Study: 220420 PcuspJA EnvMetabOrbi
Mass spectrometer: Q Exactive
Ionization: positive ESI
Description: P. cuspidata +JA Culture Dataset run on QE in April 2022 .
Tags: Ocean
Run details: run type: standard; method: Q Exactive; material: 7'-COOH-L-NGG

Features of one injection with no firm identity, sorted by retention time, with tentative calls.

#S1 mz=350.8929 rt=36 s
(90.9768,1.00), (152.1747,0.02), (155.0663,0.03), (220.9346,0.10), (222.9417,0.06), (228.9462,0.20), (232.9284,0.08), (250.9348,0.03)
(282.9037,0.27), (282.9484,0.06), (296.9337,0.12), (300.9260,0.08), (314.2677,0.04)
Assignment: Reads as inorganic or metal-containing ion. Estimated probability 0.80.

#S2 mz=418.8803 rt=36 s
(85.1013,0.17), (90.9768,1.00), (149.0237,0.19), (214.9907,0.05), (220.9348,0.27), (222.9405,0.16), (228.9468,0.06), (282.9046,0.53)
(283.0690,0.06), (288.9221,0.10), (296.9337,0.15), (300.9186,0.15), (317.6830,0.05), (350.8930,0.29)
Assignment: Reads as inorganic or metal-containing ion. Estimated probability 0.80.

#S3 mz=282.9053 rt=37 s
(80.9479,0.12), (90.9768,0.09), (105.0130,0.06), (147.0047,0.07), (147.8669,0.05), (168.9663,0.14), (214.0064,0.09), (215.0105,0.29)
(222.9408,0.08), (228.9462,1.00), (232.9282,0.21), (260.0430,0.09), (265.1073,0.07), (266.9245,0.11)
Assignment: Reads as inorganic or metal-containing ion. Estimated probability 0.65.

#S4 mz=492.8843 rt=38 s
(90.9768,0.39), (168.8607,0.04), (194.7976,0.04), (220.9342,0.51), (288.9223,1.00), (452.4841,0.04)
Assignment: Reads as inorganic or metal-containing ion. Estimated probability 0.80.

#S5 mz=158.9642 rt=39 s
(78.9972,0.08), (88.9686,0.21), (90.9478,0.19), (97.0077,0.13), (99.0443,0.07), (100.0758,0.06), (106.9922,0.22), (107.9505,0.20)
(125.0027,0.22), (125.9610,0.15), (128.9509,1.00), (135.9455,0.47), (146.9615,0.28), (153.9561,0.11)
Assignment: Reads as inorganic or metal-containing ion. Estimated probability 0.80.

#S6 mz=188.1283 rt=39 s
(84.0810,0.06) <C5H10N+ loss of C4H8O3>, (85.0650,0.03), (110.0965,0.02), (112.0758,0.35) <C6H10NO+ loss of C3H8O2>, (123.0805,0.03), (128.1070,0.01), (130.0864,1.00) <C6H12NO2+ loss of C3H6O>, (152.1071,0.10) <C9H14NO+ loss of 2 H2O>
(170.1177,0.19) <C9H16NO2+ loss of H2O>, (188.1283,0.70) <C9H18NO3+ precursor>
Assignment: Tentatively CC(=O)CC(C)NCCCC(=O)O (C9H17NO3, [M+H]+). Class: Carboxylic acids and derivatives. Estimated probability 0.56.
Ranked candidates for C9H17NO3 [M+H]+: CC(=O)CC(C)NCCCC(=O)O: 0.56; CC(=O)CC(C)NC(C)(C)C(=O)O: 0.13; not listed: 0.31

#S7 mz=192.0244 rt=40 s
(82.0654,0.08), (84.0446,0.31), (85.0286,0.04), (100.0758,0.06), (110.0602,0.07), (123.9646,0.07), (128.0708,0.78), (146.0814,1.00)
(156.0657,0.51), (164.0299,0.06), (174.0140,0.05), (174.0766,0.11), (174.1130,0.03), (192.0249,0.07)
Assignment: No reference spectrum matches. No formula scored well.

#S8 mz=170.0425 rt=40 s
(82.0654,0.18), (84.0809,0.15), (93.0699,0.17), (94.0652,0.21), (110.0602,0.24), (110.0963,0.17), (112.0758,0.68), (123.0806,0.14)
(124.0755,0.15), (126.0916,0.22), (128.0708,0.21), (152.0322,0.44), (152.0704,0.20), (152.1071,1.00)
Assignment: Best ion formula, uncertain: C5H9NNaO4+. The call may need more than this one scan.

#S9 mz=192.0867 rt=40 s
(82.0655,0.09) <C5H8N+ loss of C2H6O5>, (84.0446,0.26) <C4H6NO+ loss of C3H8O4>, (98.0966,0.08), (110.0598,0.06) <C6H8NO+ loss of CH6O4>, (123.9647,0.16), (128.0707,0.74) <C6H10NO2+ loss of CH2O2 + H2O>, (138.0342,0.05), (146.0813,1.00) <C6H12NO3+ loss of CH2O2>
(156.0658,0.52) <C7H10NO3+ loss of 2 H2O>, (156.1385,0.06), (164.0296,0.05), (174.0760,0.11) <C7H12NO4+ loss of H2O>, (174.1490,0.17), (192.0866,0.44) <C7H14NO5+ precursor>
Assignment: Tentatively 2-(2-hydroxyethylamino)pentanedioic acid, O=C(O)CCC(NCCO)C(=O)O (C7H13NO5, [M+H]+). Class: Carboxylic acids and derivatives. Estimated probability 0.65.
Ranked candidates for C7H13NO5 [M+H]+: 2-(2-hydroxyethylamino)pentanedioic acid, O=C(O)CCC(NCCO)C(=O)O: 0.65; CC(C(O)O)N1CC(O)C1C(=O)O (in silico): 0.03; not listed: 0.32

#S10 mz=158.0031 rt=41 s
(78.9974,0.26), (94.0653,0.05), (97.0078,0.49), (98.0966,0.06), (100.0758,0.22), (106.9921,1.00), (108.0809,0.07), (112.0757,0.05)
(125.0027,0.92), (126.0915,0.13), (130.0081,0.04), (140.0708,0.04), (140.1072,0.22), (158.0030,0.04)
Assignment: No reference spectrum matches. No formula scored well.

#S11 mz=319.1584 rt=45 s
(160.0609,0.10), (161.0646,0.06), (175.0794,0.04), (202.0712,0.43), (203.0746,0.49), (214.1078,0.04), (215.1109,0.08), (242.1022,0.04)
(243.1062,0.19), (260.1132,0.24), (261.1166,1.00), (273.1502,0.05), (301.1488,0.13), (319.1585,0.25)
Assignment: Ion formula C14H24NO7+; adduct and structure open. The selected precursor is its M+1 isotope peak.

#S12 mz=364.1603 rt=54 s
(84.0446,0.35) <C4H6NO+>, (96.0444,0.06) <C5H6NO+>, (102.0551,0.06) <C4H8NO2+>, (114.0551,0.59) <C5H8NO2+>, (130.0501,0.13) <C5H8NO3+>, (142.0501,0.46) <C6H8NO3+>, (148.0605,0.15) <C5H10NO4+>, (160.0607,1.00) <C6H10NO4+>
(163.0755,0.05) <C10H11O2+>, (214.1075,0.06) <C10H16NO4+ loss of C5H10O5>, (300.1447,0.07) <C14H22NO6+ loss of CH2O2 + H2O>, (328.1393,0.06) <C15H22NO7+ loss of 2 H2O>, (346.1499,0.28) <C15H24NO8+ loss of H2O>, (364.1606,0.42) <C15H26NO9+ precursor>
Assignment: Likely formula C15H25NO9 ([M+H]+, ion C15H26NO9+). Class: Carboxylic acids and derivatives. Estimated probability 0.85.

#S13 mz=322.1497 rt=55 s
(84.0446,0.28) <C4H6NO+>, (93.0701,0.10) <C7H9+>, (109.0262,0.11), (114.0551,0.58) <C5H8NO2+>, (130.0500,0.09) <C5H8NO3+ loss of C8H16O5>, (142.0500,0.40) <C6H8NO3+ loss of C7H16O5>, (160.0607,1.00) <C6H10NO4+ loss of C7H14O4>, (176.1060,0.11)
(192.0996,0.28), (208.0953,0.09), (222.1127,0.15) <C12H16NO3+ loss of CH8O5>, (260.1263,0.21), (278.1372,0.14), (286.1292,0.13) <C13H20NO6+ loss of 2 H2O>
Assignment: Likely formula C13H23NO8 ([M+H]+, ion C13H24NO8+). Estimated probability 0.73.

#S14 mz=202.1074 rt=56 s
(84.0446,0.87) <C4H6NO+ loss of C5H10O3>, (97.0651,0.11) <C6H9O+ loss of C3H7NO3>, (102.0551,0.47) <C4H8NO2+ loss of C5H8O2>, (130.0500,1.00) <C5H8NO3+ loss of C4H8O>, (130.0861,0.13) <C6H12NO2+ loss of C3H4O2>, (148.0607,0.60) <C5H10NO4+ loss of C4H6>, (152.1073,0.14), (156.1024,0.14) <C8H14NO2+ loss of CH2O2>
(167.1075,0.09), (170.1178,0.09), (184.0969,0.20) <C9H14NO3+ loss of H2O>, (184.1336,0.37), (184.1697,0.99), (202.1073,0.68) <C9H16NO4+ precursor>
Assignment: Likely formula C9H15NO4 ([M+H]+, ion C9H16NO4+). Estimated probability 0.84.

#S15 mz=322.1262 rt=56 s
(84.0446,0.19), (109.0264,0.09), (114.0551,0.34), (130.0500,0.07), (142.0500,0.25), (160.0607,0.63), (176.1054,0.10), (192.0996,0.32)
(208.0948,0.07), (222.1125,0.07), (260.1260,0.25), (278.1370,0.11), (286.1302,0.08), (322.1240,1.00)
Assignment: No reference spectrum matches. Tentative formulas, best first: C14H21NNaO6+ (82% of fragment height). Precursor loses CO2 to 278.1370. Small ions: 160.0607 C6H10NO4+, 142.0500 C6H8NO3+, 130.0500 C5H8NO3+, 114.0551 C5H8NO2+, 84.0446 C4H6NO+.

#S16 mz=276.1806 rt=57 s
(84.0446,0.72) <C4H6NO+ loss of C9H20O4>, (96.0445,0.13) <C5H6NO+ loss of C8H20O4>, (102.0551,1.00) <C4H8NO2+ loss of C9H18O3>, (114.0551,0.39) <C5H8NO2+ loss of C8H18O3>, (130.0500,0.35) <C5H8NO3+ loss of C8H18O2>, (142.0500,0.54) <C6H8NO3+ loss of C7H18O2>, (166.0864,0.16), (194.0813,0.14)
(212.0921,0.37), (230.1026,0.44), (240.0871,0.17), (258.0980,0.40), (258.1341,0.47), (276.1816,0.12) <C13H26NO5+ precursor>
Assignment: Best ion formula, uncertain: C13H26NO5+. Estimated probability 0.59.

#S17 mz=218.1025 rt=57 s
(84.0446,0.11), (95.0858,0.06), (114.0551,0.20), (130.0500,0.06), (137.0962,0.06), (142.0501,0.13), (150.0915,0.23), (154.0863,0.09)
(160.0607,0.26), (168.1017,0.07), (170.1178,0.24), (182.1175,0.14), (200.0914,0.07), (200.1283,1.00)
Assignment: Best ion formula, uncertain: C9H16NO5+.

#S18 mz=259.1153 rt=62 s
(91.0543,0.04) <C7H7+ loss of C3H13NaO6>, (92.0576,0.03), (93.0701,0.18) <C7H9+ loss of C3H11NaO6>, (94.0732,0.19), (111.0805,0.03) <C7H11O+ loss of C3H9NaO5>, (112.0839,0.04), (148.0605,0.03), (149.0640,0.01)
(179.1045,0.05) <C9H16NaO2+ loss of CH4O4>, (195.0995,0.08) <C9H16NaO3+ loss of CH2O2 + H2O>, (197.1156,0.05) <C9H18NaO3+ loss of CH2O3>, (241.0680,0.02), (241.1051,0.36) <C10H18NaO5+ loss of H2O>, (259.1154,1.00) <C10H20NaO6+ precursor>
Assignment: Best ion formula, uncertain: C10H20NaO6+. Estimated probability 0.59.

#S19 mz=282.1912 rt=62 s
(84.0446,0.16), (93.0700,0.25) <C7H9+ loss of C5H19NO6>, (114.0551,0.16), (130.0500,0.11), (135.0806,1.00) <C9H11O+ loss of C3H17NO5>, (137.0962,0.33), (142.0501,0.23), (152.1072,0.24) <C9H14NO+ loss of C3H14O5>
(155.1069,0.64) <C9H15O2+ loss of C3H13NO4>, (165.0912,0.16) <C10H13O2+ loss of C2H15NO4>, (173.1174,0.38) <C9H17O3+ loss of C3H11NO3>, (201.1121,0.31) <C10H17O4+ loss of C2H11NO2>, (219.1229,0.72) <C10H19O5+ loss of C2H9NO>, (264.1232,0.19)
Assignment: Best ion formula, uncertain: C12H28NO6+. The call may need more than this one scan. Estimated probability 0.70.

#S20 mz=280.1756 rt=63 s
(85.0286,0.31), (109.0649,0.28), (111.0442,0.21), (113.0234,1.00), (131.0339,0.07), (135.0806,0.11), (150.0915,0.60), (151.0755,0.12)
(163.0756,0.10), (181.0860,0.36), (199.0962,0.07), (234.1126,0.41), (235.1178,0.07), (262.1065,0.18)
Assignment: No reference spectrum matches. No formula scored well.

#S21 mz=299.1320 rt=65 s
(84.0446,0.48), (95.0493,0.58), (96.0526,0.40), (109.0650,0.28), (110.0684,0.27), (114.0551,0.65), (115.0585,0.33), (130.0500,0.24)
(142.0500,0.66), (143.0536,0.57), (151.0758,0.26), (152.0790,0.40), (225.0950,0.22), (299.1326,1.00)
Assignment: Best ion formula, uncertain: C14H20NO6+. The selected precursor is its M+1 isotope peak.

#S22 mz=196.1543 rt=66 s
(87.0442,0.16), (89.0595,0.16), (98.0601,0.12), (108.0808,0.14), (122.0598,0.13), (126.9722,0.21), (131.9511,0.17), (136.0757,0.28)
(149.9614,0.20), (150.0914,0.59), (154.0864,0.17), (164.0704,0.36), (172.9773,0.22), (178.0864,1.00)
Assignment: Best ion formula, uncertain: C8H22NO4+. A better scan would help confirm this. Some main peaks are unassigned, so the spectrum may be mixed.

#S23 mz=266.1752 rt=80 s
(81.0701,0.19) <C6H9+ loss of C9H15NO3>, (83.0494,0.07) <C5H7O+ loss of C10H17NO2>, (84.0446,0.32) <C4H6NO+ loss of C11H18O2>, (95.0855,0.09) <C7H11+ loss of C8H13NO3>, (101.0598,0.04), (114.0551,0.50) <C5H8NO2+ loss of C10H16O>, (130.0499,0.25) <C5H8NO3+ loss of C10H16>, (137.1328,0.25) <C10H17+ loss of C5H7NO3>
(142.0500,1.00) <C6H8NO3+ loss of C9H16>, (171.1013,0.07) <C9H15O3+ loss of C6H9N>, (185.0808,0.05), (189.0761,0.04), (195.0650,0.04), (266.1752,0.94) <C15H24NO3+ precursor>
Assignment: Likely formula C15H23NO3 ([M+H]+, ion C15H24NO3+). Estimated probability 0.87.
Ranked candidates: CC(C)=CCCC(C)=CCN1C(=O)CCC1C(=O)O as [M+H]+ (in silico): 0.16; N-geranyl-L-glutamic acid, CC(C)=CCCC(C)=CCNC(CCC(=O)O)C(=O)O as [M+H-H2O]+: 0.09; CC(C)=CCCC(C)=CCN1CC(C(=O)O)CC1=O as [M+H]+: 0.04; not listed: 0.71

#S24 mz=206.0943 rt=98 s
(84.0810,0.07), (93.0701,0.08) <C7H9+ loss of C2H8ClNO2>, (97.0649,0.89) <C6H9O+ loss of C3H8ClNO>, (107.0854,0.03), (109.0650,0.05) <C7H9O+ loss of C2H8ClNO>, (112.0760,0.06), (130.0419,0.14), (135.0805,0.11)
(148.0525,1.00), (152.1069,0.05) <C9H14NO+ loss of H3ClO>, (153.0910,0.05), (171.1018,0.12), (188.0839,0.32) <C9H15ClNO+ loss of H2O>, (206.0945,0.73) <C9H17ClNO2+ precursor>
Assignment: Best ion formula, uncertain: C9H17ClNO2+. The call may need more than this one scan. Estimated probability 0.75.

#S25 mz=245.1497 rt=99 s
(84.0446,0.12) <C4H6NO+ loss of C7H15NO3>, (114.0551,0.03), (130.0500,0.95) <C5H8NO3+ loss of C6H13NO>, (142.0500,0.08) <C6H8NO3+ loss of C5H13NO>, (154.0863,0.02), (200.0918,1.00) <C9H14NO4+ loss of C2H7N>
Assignment: Likely formula C11H20N2O4 ([M+H]+, ion C11H21N2O4+). Estimated probability 0.83.
Ranked candidates for C11H20N2O4 [M+H]+: hexanoylglutamine, CCCCCC(=O)NC(CCC(N)=O)C(=O)O: 0.10; not listed: 0.90

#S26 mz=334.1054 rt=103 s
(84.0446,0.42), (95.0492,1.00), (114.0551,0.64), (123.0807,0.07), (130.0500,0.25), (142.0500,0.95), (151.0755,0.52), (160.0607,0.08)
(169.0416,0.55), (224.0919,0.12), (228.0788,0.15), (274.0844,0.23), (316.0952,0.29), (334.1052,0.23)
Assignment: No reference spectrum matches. Tentative formulas, best first: C13H21NO7P+ (100% of fragment height); C18H17NNaO4+ (87% of fragment height). Top candidate: [M+H]+ of C13H20NO7P. Under C13H21NO7P+: fragment formulas: 316.0952 C13H19NO6P+, 274.0844 C11H17NO5P+, 228.0788 C10H15NO3P+, 224.0919 C11H14NO4+, 160.0607 C6H10NO4+, 151.0755 C9H11O2+, 142.0500 C6H8NO3+, 130.0500 C5H8NO3+, 123.0807 C8H11O+, 114.0551 C5H8NO2+, 95.0492 C6H7O+, 84.0446 C4H6NO+. Precursor loses H2O to 316.0952, C2H4O2 to 274.0844.

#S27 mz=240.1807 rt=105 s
(84.0444,0.02), (89.0599,0.44) <C4H9O2+ loss of C6H17NO3>, (93.0699,0.03), (107.0704,0.04) <C4H11O3+ (piece *OCCOCCO)>, (111.0441,0.01), (114.0551,0.02), (130.0497,0.01), (133.0860,0.31)
(142.0500,0.02), (151.0967,0.05) <C6H15O4+ (piece *OCCOCCOCCO)>, (177.1126,0.05) <C8H17O4+ loss of C2H9NO>, (180.1016,0.01), (195.1229,1.00) <C8H19O5+ loss of C2H7N>, (216.9519,0.02)
Assignment: [M+NH4]+ of C10H22O5, probably 3,6,9,12-Tetraoxatetradecan-1-ol, CCOCCOCCOCCOCCO. Estimated probability 0.72.
Ranked candidates for C10H22O5 [M+NH4]+: 3,6,9,12-Tetraoxatetradecan-1-ol, CCOCCOCCOCCOCCO: 0.72; not listed: 0.28

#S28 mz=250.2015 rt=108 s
(81.0702,0.18) <C6H9+ loss of C6H19NO4>, (93.0701,0.14) <C7H9+ loss of C5H19NO4>, (107.0856,0.16) <C8H11+ loss of C4H17NO4>, (109.1013,0.09) <C8H13+ loss of C4H15NO4>, (121.1013,0.25), (123.1168,0.07) <C9H15+ loss of C3H13NO4>, (133.1012,0.20) <C10H13+ loss of C2H15NO4>, (137.0598,0.08)
(139.1119,0.22) <C9H15O+ loss of C3H13NO3>, (151.1120,0.77) <C10H15O+ loss of C2H13NO3>, (153.0913,0.08), (169.1225,1.00) <C10H17O2+ loss of C2H11NO2>, (187.1331,0.32) <C10H19O3+ loss of C2H9NO>, (197.0813,0.09)
Assignment: Likely formula C12H24O4 ([M+NH4]+, ion C12H28NO4+). Estimated probability 0.87.

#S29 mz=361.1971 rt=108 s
(84.0447,0.15) <C4H6NO+>, (95.0493,0.40) <C6H7O+>, (109.0651,0.23) <C7H9O+>, (114.0551,0.21) <C5H8NO2+>, (123.0806,0.12) <C8H11O+>, (130.0499,0.22) <C5H8NO3+>, (142.0500,0.44) <C6H8NO3+>, (151.0756,0.37) <C9H11O2+>
(224.0928,0.16), (234.1127,0.26) <C13H16NO3+ loss of C3H13NO4>, (238.1070,0.18), (252.1236,0.16) <C13H18NO4+ loss of C3H11NO3>, (280.1183,0.32) <C14H18NO5+ loss of C2H11NO2>, (298.1290,1.00) <C14H20NO6+ loss of C2H9NO>
Assignment: Likely formula C16H25NO7 ([M+NH4]+, ion C16H29N2O7+). Estimated probability 0.84.
